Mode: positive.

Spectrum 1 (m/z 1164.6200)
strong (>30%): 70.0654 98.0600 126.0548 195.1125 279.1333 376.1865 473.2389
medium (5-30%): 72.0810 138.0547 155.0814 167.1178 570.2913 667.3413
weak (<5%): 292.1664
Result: [M+NH4]+ of C64H78N10O10; probably Antamanide, CC1NC(=O)C2CCCN2C(=O)C2CCCN2C(=O)C(C(C)C)NC(=O)C(Cc2ccccc2)NC(=O)C(Cc2ccccc2)NC(=O)C2CCCN2C(=O)C2CCCN2C(=O)C(Cc2ccccc2)NC(=O)C(Cc2ccccc2)NC1=O or a near isomer. Class: Carboxylic acids and derivatives. (p = 0.70). Retention time: 200 s.
Chance of each structure for C64H78N10O10 [M+NH4]+: 0.70 Antamanide, CC1NC(=O)C2CCCN2C(=O)C2CCCN2C(=O)C(C(C)C)NC(=O)C(Cc2ccccc2)NC(=O)C(Cc2ccccc2)NC(=O)C2CCCN2C(=O)C2CCCN2C(=O)C(Cc2ccccc2)NC(=O)C(Cc2ccccc2)NC1=O; 0.30 other
Peak formulas, by exact mass: 279.1333 = C14H19N2O4+; 195.1125 = C10H15N2O2+; 167.1178 = C9H15N2O+; 155.0814 = C7H11N2O2+; 138.0547 = C7H8NO2+; 126.0548 = C6H8NO2+; 98.0600 = C5H8NO+; 72.0810 = C4H10N+; 70.0654 = C4H8N+

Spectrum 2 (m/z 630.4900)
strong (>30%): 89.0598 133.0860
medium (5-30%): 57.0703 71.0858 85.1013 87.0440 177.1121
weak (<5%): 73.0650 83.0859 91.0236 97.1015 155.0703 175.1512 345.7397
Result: Small ions: 133.0860 C6H13O3+, 89.0598 C4H9O2+, 87.0440 C4H7O2+, 85.1013 C6H13+, 71.0858 C5H11+, 57.0703 C4H9+. Possible markers: 133.0860 (polyethylene glycol unit), 89.0598 (polyethylene glycol unit). Ranked ion formulas (unconfirmed): C35H68NO8+ (score 0.24, explains 81%). Retention time: 370 s.

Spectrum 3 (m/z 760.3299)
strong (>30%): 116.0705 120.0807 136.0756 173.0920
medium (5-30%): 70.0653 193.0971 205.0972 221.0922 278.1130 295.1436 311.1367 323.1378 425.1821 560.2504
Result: Small ions: 173.0920 C7H13N2O3+, 120.0807 C8H10N+, 116.0705 C5H10NO2+, 70.0653 C4H8N+. Possible markers: 120.0807 (phenylalanine immonium), 70.0653 (proline immonium). Retention time: 179 s.

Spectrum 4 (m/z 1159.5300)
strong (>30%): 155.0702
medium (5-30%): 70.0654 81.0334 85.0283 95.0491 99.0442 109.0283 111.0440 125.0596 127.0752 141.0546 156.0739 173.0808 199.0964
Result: Small ions: 141.0546 C7H9O3+, 99.0442 C5H7O2+, 95.0491 C6H7O+, 85.0283 C4H5O2+, 70.0654 C4H8N+. Retention time: 321 s.

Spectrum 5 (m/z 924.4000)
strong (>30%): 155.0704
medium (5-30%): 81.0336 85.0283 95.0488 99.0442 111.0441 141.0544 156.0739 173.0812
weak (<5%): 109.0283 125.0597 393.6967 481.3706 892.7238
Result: Small ions: 155.0704 C8H11O3+, 111.0441 C6H7O2+, 99.0442 C5H7O2+, 85.0283 C4H5O2+, 81.0336 C5H5O+. Retention time: 331 s.

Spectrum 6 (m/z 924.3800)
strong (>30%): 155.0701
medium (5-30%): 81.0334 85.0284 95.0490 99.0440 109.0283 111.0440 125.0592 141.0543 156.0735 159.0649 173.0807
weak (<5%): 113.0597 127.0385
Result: Small ions: 111.0440 C6H7O2+, 85.0284 C4H5O2+. Retention time: 299 s.

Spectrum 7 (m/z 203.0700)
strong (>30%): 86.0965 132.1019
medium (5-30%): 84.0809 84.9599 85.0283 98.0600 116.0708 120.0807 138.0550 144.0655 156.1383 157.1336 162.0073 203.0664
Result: Small ions: 98.0600 C5H8NO+, 86.0965 C5H12N+, 85.0283 C4H5O2+, 84.0809 C5H10N+. Possible markers: 86.0965 (leucine or isoleucine immonium). Retention time: 33 s.

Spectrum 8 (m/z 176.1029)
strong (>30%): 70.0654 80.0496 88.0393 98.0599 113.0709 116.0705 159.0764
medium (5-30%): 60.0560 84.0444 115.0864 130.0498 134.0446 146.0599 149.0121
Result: [M+H]+ of C6H13N3O3; a weak lead is Citrulline, NC(=O)NCCCC(N)C(=O)O or something close to it. (p = 0.50). Retention time: 20 s.
Chance of each structure for C6H13N3O3 [M+H]+: 0.44 Citrulline, NC(=O)NCCCC(N)C(=O)O; 0.56 other
Peak formulas, by exact mass: 159.0764 = C6H11N2O3+ (loss of NH3); 130.0498 = C5H8NO3+ (loss of CH6N2); 116.0705 = C5H10NO2+ (loss of CH4N2O); 115.0864 = C5H11N2O+ (loss of CH3NO2); 113.0709 = C5H9N2O+ (loss of CH5NO2); 98.0599 = C5H8NO+ (loss of CH6N2O2); 88.0393 = C3H6NO2+ (loss of C3H8N2O); 84.0444 = C4H6NO+ (loss of C2H8N2O2); 80.0496 = C5H6N+ (loss of CH8N2O3); 70.0654 = C4H8N+

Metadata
Sample origin: Homo sapiens
Mass spectrometer: Q Exactive
Preparation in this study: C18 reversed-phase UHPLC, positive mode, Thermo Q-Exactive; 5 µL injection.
Sample: method: C18 reversed-phase, positive mode, Q Exactive; time: waking
Dataset: SEED - - part 1 Jan 2018
